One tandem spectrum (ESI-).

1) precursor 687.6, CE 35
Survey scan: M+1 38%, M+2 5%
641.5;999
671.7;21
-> Likely inorganic or metal-containing ion. A better scan would help confirm this. It comes off at 3068 s.

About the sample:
Listed for the study as a whole: Jatropha curcas, blank sample
Acquired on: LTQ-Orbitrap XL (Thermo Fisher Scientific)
Run details: dev stage: stage 1 (female flower-buds); organism: Jatropha curcas; isolate: KDRI2022_SE15_JC0001; tissue: fruit
Dataset: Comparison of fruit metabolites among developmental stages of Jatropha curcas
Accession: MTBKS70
